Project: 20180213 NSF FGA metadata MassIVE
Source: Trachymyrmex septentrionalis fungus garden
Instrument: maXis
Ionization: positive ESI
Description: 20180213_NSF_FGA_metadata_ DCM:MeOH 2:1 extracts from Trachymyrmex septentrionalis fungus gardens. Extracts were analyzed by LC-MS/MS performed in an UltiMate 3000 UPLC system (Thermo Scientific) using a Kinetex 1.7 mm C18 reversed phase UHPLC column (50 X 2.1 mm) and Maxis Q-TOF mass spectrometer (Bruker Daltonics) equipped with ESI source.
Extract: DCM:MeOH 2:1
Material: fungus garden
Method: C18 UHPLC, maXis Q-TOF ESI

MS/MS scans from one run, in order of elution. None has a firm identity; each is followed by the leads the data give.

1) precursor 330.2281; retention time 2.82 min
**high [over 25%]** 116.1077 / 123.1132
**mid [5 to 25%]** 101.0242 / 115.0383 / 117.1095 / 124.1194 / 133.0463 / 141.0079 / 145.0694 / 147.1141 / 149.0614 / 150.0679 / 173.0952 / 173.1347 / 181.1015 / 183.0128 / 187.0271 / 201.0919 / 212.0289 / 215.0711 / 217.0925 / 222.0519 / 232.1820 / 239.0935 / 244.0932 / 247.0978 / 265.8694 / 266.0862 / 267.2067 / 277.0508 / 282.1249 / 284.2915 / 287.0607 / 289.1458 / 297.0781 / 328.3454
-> Best ion formula, uncertain: C17H32NO5+. A better scan would help confirm this. Some main peaks are unassigned, so the spectrum may be mixed.

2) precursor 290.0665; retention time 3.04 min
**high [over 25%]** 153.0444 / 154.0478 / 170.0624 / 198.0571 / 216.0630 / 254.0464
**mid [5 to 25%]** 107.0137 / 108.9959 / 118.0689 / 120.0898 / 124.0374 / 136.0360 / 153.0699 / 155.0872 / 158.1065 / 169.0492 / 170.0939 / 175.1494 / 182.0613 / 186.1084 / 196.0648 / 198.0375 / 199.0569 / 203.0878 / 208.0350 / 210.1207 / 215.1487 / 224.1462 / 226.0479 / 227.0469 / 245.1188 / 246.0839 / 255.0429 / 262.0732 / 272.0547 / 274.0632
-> Best ion formula, uncertain: C14H12NO6+. Some main peaks are unassigned, so the spectrum may be mixed.

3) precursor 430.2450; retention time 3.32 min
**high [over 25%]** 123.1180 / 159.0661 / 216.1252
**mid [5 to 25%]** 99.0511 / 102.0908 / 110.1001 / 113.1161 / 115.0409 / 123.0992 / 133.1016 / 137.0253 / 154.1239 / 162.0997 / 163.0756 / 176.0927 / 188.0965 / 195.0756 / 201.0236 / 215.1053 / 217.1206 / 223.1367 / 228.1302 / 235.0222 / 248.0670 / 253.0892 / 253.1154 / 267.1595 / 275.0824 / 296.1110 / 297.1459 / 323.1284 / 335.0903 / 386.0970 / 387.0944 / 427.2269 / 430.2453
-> Ion formula C21H36NO8+; adduct and structure open. A better scan would help confirm this.

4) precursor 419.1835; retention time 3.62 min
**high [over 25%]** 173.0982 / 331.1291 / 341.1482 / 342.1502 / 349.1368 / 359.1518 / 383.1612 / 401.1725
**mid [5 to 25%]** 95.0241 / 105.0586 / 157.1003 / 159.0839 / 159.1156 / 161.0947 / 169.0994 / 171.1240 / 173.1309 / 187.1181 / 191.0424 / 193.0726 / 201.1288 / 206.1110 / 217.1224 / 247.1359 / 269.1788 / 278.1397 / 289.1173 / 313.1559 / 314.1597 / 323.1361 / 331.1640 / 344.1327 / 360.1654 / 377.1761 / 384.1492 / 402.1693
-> Precursor loses H2O to 401.1725, 2 H2O to 383.1612. Candidate ion formulas, none certain: C18H31N2O7S+ (score 0.31, explains 94%).

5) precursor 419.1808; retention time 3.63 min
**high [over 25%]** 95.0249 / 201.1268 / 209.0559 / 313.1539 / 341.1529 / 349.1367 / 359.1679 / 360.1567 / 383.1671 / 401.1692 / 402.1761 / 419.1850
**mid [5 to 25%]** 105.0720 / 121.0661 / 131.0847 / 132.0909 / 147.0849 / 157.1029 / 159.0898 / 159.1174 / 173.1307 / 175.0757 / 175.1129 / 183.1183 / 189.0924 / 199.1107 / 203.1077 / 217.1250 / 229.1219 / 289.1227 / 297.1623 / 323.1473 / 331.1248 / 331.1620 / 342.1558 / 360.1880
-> Precursor loses H2O to 401.1692. Fragments with one fitting formula: 159.1174 C12H15+.

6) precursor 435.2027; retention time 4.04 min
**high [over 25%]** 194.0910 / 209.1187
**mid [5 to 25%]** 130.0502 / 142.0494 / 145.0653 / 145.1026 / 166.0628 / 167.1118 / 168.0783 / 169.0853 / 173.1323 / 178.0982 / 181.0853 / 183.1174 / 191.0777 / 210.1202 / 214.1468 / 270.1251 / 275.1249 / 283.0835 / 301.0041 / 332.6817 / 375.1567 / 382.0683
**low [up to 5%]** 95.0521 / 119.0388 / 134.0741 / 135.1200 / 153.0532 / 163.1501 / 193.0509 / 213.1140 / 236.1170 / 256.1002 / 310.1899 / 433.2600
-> Fragments with one fitting formula: 173.1323 C13H17+, 142.0494 C6H8NO3+, 130.0502 C5H8NO3+.

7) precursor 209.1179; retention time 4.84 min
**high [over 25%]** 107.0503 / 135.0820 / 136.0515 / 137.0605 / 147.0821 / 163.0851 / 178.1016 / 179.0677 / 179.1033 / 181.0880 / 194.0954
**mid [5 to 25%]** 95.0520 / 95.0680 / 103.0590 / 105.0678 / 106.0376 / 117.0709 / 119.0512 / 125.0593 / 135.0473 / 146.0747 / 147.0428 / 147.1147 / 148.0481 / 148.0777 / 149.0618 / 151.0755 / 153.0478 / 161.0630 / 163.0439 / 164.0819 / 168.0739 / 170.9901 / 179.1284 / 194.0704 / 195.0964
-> Ion formula C12H17O3+; adduct and structure open. A better scan would help confirm this. Some main peaks are unassigned, so the spectrum may be mixed.

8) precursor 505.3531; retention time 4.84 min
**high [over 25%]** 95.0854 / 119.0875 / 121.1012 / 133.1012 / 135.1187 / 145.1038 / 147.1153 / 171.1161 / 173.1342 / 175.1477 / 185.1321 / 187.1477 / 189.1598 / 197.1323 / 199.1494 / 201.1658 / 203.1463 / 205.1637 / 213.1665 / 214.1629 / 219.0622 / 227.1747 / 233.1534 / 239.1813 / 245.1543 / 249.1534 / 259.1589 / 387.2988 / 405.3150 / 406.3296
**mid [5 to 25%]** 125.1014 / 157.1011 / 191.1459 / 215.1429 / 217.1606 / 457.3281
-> Ion formula C30H49O6+; adduct and structure open.

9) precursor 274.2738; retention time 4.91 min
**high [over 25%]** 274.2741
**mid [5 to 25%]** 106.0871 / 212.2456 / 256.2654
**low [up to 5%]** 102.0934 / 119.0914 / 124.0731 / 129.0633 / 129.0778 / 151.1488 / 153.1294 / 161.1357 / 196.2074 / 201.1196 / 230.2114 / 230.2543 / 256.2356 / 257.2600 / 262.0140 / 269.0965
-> Ion formula C16H36NO2+; adduct and structure open.

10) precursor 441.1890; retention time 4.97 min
**high [over 25%]** 232.0704
**mid [5 to 25%]** 161.0638 / 209.1130 [C10H18NaO3+] / 210.1211 / 211.1225 / 217.0479 / 217.0797 / 229.0873 [C14H13O3+] / 231.0954 / 233.0754 / 441.1905 [C23H30NaO7+ precursor]
**low [up to 5%]** 122.0660 / 126.1291 / 131.0851 [C10H11+] / 149.0955 / 162.0668 / 165.0544 / 165.0759 / 175.1082 / 182.0836 / 189.0515 / 194.0939 / 217.0036 / 227.1382 / 229.1446 / 234.0775 / 251.0824 / 377.0451
-> Ion C23H30NaO7+, likely [M+Na]+ of C23H30O7; structure open. A better scan would help confirm this.
Structure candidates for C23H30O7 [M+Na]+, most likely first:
  COc1cc(CC(C)Oc2c(OC)cc(C=CCO)cc2OC)cc(OC)c1OC 12%
  not listed 88%

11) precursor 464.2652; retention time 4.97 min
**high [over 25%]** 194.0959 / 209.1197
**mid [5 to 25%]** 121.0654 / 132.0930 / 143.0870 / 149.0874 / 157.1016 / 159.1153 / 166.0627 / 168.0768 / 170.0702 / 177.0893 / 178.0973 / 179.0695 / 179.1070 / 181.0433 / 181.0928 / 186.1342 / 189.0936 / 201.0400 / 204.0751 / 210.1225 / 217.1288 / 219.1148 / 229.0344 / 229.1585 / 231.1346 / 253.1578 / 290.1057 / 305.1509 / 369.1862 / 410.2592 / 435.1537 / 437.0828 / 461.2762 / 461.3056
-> Fragments with one fitting formula: 157.1016 C12H13+, 121.0654 C8H9O+.

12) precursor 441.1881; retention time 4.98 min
**high [over 25%]** 209.1156 / 232.0717 / 441.1867 [C23H30NaO7+ precursor]
**mid [5 to 25%]** 107.0865 [C8H11+] / 122.0364 / 127.0729 [C5H12NaO2+] / 138.1407 / 141.0504 / 149.0704 / 153.0559 / 154.1416 / 157.1011 [C12H13+] / 159.0779 [C9H12NaO+] / 162.1036 / 163.0656 / 172.0864 / 175.1152 / 179.0735 / 185.0968 [C13H13O+] / 191.1440 [C13H19O+] / 195.1161 [C15H15+] / 210.1262 / 217.0444 / 226.0886 / 231.1038 / 233.0766 / 234.0839 / 234.1204 / 251.1384 [C16H20NaO+] / 259.1034 / 267.1356 / 269.1528 / 321.2074 [C19H29O4+] / 389.2397 / 407.3062 / 410.1846
-> Ion C23H30NaO7+, likely [M+Na]+ of C23H30O7; structure open. A better scan would help confirm this.
Structure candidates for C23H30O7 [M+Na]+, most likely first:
  COc1cc(CC(C)Oc2c(OC)cc(C=CCO)cc2OC)cc(OC)c1OC 12%
  not listed 88%

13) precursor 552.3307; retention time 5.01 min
**high [over 25%]** 184.0766 [C12H10NO+]
**mid [5 to 25%]** 104.1070 [C5H14NO+] / 105.0694 [C8H9+] / 109.0905 / 125.0012 / 127.1185 / 129.0605 / 139.0438 / 145.0952 / 161.0987 / 185.0795 / 193.0914 / 222.0942 / 239.0969 / 249.0453 / 261.1529 / 279.1037 / 325.0018 / 350.2004 / 416.1012 / 464.2377 [C21H39NO8P+ (loss of C5H12O)]
**low [up to 5%]** 137.1345 / 175.1082 / 177.0076 / 183.1198 / 194.0930 [C7H17NO3P+] / 243.1335 [C9H24O5P+] / 253.1124 / 266.0690 / 293.1330 / 307.1221 / 363.2228 / 434.2512 / 443.2797 / 483.2809 / 511.2966
-> Ion formula C26H51NO9P+; adduct and structure open. A better scan would help confirm this.

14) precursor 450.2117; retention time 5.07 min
**high [over 25%]** 181.0883 / 188.1391 / 194.0917 / 209.1152 [C12H17O3+] / 330.1683 [C19H24NO4+]
**mid [5 to 25%]** 108.0797 [C7H10N+] / 130.0553 / 142.1031 / 159.1145 / 160.1115 [C11H14N+] / 161.1331 [C12H17+] / 163.0411 / 168.0921 / 170.0894 / 173.1340 / 178.0951 / 179.0652 / 182.0882 / 185.0942 [C13H13O+] / 189.0894 [C12H13O2+] / 189.1459 / 197.0420 / 210.1189 / 219.1487 / 223.0282 / 225.0694 / 238.1737 / 257.1631 / 311.2133 / 317.1004 [C17H17O6+] / 318.1407 / 322.1865 / 331.1736 / 353.2203 / 390.1941 / 391.1781
-> Best ion formula, uncertain: C23H32NO8+.

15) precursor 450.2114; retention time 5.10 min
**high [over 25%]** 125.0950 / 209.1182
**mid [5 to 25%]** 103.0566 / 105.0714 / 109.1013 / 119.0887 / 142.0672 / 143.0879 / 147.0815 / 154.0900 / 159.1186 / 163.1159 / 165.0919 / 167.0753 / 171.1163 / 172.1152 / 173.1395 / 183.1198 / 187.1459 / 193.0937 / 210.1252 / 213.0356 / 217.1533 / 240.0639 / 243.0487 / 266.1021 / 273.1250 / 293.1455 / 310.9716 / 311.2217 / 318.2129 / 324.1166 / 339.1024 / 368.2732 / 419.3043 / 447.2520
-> Best ion formula, uncertain: C23H32NO8+. A better scan would help confirm this.

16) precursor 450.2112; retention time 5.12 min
**high [over 25%]** 181.0870 [C10H13O3+] / 209.1166 [C12H17O3+]
**mid [5 to 25%]** 95.0874 / 109.0658 [C7H9O+] / 119.0833 / 121.1049 / 125.0977 / 141.0940 / 149.0278 / 149.0918 / 159.0835 / 159.1150 / 167.0761 / 168.0772 / 168.0965 / 177.0915 [C11H13O2+] / 178.1024 / 181.0478 [C9H9O4+] / 187.0741 [C12H11O2+] / 188.1398 / 194.0976 [C14H12N+] / 203.1053 [C13H15O2+] / 208.1226 / 209.0688 / 210.1205 / 219.1301 / 225.0461 / 225.0781 / 229.1384 / 229.1919 / 242.1053 / 295.1716 / 359.0852 / 390.1919 [C21H28NO6+ (loss of C2H4O2)] / 420.3021 / 431.2085
-> Best ion formula, uncertain: C23H32NO8+.
